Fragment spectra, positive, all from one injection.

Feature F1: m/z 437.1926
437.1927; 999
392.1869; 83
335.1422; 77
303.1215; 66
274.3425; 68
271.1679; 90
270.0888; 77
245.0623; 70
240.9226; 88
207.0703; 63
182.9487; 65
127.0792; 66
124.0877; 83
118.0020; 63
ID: Tentative composition C24H30NaO6+. Retention time: 6.1 min.

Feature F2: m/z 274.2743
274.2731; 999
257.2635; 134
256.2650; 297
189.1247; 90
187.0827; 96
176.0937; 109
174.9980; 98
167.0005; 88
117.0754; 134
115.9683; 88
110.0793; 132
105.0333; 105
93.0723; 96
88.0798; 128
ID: Precursor loses H2O to 256.2650. Tentative composition C16H36NO2+. Retention time: 5.6 min.

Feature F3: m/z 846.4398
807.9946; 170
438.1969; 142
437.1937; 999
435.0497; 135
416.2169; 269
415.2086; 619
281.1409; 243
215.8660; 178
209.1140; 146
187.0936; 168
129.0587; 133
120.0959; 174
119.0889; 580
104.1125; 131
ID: Tentative composition C48H64NO12+. Another ion of the same compound would help confirm this. Retention time: 6.2 min.

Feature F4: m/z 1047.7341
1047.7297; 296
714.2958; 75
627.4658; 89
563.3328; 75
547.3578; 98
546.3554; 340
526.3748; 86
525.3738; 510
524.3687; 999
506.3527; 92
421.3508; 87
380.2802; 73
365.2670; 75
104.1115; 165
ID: Ion formula C52H109N2O14P2+; adduct and structure open. This scan alone may not settle the call. Much of the strong signal is not assigned to this ion. Retention time: 7.5 min.

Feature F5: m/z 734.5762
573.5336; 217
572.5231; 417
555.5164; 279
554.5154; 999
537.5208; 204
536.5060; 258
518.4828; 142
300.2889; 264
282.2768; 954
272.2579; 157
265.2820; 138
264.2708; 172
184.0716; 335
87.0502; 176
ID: Precursor loses C6H10O5 to 572.5231, C6H12O6 to 554.5154. Retention time: 10.3 min.

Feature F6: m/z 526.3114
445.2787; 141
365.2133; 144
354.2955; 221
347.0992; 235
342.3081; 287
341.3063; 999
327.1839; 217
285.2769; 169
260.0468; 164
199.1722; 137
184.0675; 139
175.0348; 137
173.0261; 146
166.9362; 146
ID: Ion formula C24H49NO9P+; adduct and structure open. This scan alone may not settle the call. Retention time: 7.2 min.

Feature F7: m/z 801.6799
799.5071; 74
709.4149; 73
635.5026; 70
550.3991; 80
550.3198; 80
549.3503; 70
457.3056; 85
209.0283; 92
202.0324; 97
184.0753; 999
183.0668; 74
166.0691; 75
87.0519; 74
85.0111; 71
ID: Tentatively the lipid SM 41:1;O2 (C46H93N2O6P, [M+H]+). Estimated probability 0.58. Retention time: 9.5 min.

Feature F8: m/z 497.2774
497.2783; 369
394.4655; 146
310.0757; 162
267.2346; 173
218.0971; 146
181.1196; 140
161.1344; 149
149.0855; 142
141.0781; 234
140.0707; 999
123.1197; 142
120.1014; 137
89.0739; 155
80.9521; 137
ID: Tentative composition C28H43NaO4P+. Another ion of the same compound would help confirm this. Much of the strong signal is not assigned to this ion. Retention time: 8.7 min.

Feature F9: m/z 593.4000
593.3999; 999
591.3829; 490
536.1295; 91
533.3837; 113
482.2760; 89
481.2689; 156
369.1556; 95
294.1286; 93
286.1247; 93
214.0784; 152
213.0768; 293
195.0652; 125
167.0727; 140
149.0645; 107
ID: Tentative composition C32H58NaO8+. This scan alone may not settle the call. Retention time: 10.3 min.

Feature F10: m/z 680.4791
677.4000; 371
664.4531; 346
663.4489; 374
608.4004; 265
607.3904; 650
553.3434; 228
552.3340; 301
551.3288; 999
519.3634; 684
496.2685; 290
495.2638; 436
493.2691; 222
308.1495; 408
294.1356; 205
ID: Tentative composition C42H67NO4P+. Retention time: 10.5 min.

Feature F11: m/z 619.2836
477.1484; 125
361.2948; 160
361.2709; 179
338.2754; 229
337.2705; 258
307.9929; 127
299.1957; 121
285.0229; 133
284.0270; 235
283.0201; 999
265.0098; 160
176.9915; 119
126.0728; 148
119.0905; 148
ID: Tentatively the lipid LPI 18:2 (C27H49O12P, [M+Na]+). This scan alone may not settle the call. Estimated probability 0.69. Retention time: 6.3 min.

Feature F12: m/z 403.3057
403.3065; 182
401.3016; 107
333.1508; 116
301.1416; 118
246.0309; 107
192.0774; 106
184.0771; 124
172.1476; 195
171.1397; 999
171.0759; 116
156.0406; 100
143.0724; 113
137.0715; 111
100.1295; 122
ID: Tentative composition C22H43O6+. This scan alone may not settle the call. Much of the strong signal is not assigned to this ion. Retention time: 8.7 min.

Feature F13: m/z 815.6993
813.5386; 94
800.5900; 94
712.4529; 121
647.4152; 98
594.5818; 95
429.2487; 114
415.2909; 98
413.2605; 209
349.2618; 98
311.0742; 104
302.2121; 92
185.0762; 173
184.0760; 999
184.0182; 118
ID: Ion C47H96N2O6P+, likely [M+H]+ of C47H95N2O6P; structure open. Class: Sphingolipids. Estimated probability 0.80. Retention time: 10.0 min.

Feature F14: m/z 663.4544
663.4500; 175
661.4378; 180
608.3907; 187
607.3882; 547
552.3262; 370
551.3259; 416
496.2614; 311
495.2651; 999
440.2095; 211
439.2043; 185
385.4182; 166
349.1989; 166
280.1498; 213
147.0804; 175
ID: [M+H]+ of C42H63O4P; a weak lead is Tris(2,4-di-tert-butylphenyl)phosphate, CC(C)(C)c1ccc(OP(=O)(Oc2ccc(C(C)(C)C)cc2C(C)(C)C)Oc2ccc(C(C)(C)C)cc2C(C)(C)C)c(C(C)(C)C)c1 or something close to it. Retention time: 10.5 min.

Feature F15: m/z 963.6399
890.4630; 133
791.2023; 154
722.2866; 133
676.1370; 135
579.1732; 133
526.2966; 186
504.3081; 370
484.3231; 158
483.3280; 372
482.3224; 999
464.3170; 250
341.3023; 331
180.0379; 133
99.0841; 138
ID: Tentative composition C46H97N2O14P2+. This scan alone may not settle the call. Estimated probability 0.71. Retention time: 7.5 min.

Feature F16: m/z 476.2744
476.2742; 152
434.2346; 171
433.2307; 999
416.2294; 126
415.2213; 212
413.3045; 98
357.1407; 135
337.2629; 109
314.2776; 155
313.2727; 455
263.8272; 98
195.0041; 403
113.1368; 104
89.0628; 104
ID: Tentatively the lipid LPE 16:0 (C21H44NO7P, [M+Na]+). Estimated probability 0.60. Retention time: 6.8 min.

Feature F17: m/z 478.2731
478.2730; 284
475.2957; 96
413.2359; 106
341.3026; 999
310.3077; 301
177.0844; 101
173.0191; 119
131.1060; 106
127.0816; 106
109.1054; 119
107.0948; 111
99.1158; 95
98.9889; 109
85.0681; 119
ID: By mass alone: 99.1158 C7H15+. Retention time: 7.4 min.

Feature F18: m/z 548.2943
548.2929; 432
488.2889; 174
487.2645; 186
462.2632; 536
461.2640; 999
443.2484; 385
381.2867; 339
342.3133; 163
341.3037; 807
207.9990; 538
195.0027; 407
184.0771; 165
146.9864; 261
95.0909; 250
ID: Tentatively the lipid LPS 18:0 (C24H48NO9P, [M+Na]+). Estimated probability 0.52. Retention time: 7.4 min.

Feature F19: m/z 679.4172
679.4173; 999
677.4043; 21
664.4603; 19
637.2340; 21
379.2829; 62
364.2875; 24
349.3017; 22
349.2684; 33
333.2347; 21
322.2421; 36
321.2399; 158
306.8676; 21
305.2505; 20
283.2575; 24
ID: Tentatively CC(C)(C)c1cc(CCC(=O)OCC(CO)(CO)COC(=O)CCc2cc(C(C)(C)C)c(O)c(C(C)(C)C)c2)cc(C(C)(C)C)c1O (C39H60O8, [M+Na]+). Class: Benzene and substituted derivatives. Another ion of the same compound would help confirm this. Estimated probability 0.59. Retention time: 8.6 min.

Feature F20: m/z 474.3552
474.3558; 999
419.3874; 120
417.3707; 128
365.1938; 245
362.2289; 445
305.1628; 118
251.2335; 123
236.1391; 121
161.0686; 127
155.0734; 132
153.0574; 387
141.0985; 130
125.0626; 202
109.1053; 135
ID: Tentative composition C29H48NO4+. This scan alone may not settle the call. Retention time: 9.9 min.

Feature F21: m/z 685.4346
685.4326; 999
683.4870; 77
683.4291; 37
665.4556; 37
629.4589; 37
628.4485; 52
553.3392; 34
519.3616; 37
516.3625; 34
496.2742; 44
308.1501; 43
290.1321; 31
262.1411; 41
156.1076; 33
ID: Ion formula C42H63NaO4P+; adduct and structure open. Another ion of the same compound would help confirm this. Retention time: 10.5 min.

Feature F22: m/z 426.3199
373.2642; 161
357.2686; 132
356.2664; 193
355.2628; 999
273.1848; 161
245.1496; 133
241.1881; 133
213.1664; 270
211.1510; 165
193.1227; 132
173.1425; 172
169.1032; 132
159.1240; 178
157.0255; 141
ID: Likely cholic acid, CC(CCC(=O)O)C1CCC2C3C(O)CC4CC(O)CCC4(C)C3CC(O)C12C or a close isomer (C24H40O5, [M+NH4]+). Much of the strong signal is not assigned to this ion. Retention time: 5.5 min.

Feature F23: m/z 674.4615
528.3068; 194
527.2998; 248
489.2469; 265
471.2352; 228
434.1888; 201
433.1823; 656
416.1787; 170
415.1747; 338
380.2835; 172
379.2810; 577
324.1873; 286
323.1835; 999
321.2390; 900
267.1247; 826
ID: Tentative composition C39H64NO8+. This scan alone may not settle the call. Retention time: 8.7 min.

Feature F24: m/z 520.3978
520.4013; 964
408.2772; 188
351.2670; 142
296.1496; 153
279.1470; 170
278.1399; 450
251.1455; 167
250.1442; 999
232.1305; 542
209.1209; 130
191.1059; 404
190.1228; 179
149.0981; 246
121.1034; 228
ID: Tentative composition C31H54NO5+. This scan alone may not settle the call. Estimated probability 0.65. Retention time: 10.3 min.

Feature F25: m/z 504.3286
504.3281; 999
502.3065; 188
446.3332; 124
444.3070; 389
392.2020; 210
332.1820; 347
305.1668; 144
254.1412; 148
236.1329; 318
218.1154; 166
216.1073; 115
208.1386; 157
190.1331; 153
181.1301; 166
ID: Precursor loses C2H4O2 to 444.3070. Ion formula C27H47NNaO6+; adduct and structure open. This scan alone may not settle the call. Retention time: 8.9 min.

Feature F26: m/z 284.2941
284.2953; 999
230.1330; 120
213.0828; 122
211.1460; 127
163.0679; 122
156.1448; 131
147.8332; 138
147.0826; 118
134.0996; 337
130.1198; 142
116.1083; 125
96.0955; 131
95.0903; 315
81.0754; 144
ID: Tentative composition C18H38NO+. Much of the strong signal is not assigned to this ion. Retention time: 9.3 min.

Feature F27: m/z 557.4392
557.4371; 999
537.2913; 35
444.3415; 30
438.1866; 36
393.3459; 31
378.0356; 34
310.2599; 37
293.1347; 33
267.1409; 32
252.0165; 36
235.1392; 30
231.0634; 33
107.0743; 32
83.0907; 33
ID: Tentative composition C30H62NaO7+. Another ion of the same compound would help confirm this. Retention time: 10.2 min.

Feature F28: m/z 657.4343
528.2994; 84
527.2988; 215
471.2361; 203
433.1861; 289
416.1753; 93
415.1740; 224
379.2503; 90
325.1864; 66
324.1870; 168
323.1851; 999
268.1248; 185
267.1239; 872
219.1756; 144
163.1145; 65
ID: Tentatively CC(C)(C)c1cc(CCC(=O)OCC(CO)(CO)COC(=O)CCc2cc(C(C)(C)C)c(O)c(C(C)(C)C)c2)cc(C(C)(C)C)c1O (C39H60O8, [M+H]+). Class: Benzene and substituted derivatives. Estimated probability 0.63. Retention time: 8.6 min.
Structure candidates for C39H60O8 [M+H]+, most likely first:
- CC(C)(C)c1cc(CCC(=O)OCC(CO)(CO)COC(=O)CCc2cc(C(C)(C)C)c(O)c(C(C)(C)C)c2)cc(C(C)(C)C)c1O: 63%
- CC(C)(C)c1cc(CCC(=O)OCC(C)(COC(=O)CCc2cc(C(C)(C)C)c(O)c(C(C)(C)C)c2)C(O)O)cc(C(C)(C)C)c1O: 7%
- something else: 30%

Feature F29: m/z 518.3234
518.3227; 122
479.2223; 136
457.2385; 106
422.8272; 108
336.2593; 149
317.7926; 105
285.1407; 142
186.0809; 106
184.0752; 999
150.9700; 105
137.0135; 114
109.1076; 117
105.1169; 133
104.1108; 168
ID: Tentatively the lipid LPC 18:3 (C26H48NO7P, [M+H]+). Retention time: 6.3 min.

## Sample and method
Sample origin: Mus musculus
Acquired on: maXis
Preparation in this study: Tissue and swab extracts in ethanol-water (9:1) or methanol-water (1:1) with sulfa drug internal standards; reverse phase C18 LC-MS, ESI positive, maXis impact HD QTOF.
Run details: sex: female; method: extraction ethanol-water (9:1); C18 positive ESI; health: healthy; genotype: specific pathogen free; extract: ethanol-water (9:1)
Dataset: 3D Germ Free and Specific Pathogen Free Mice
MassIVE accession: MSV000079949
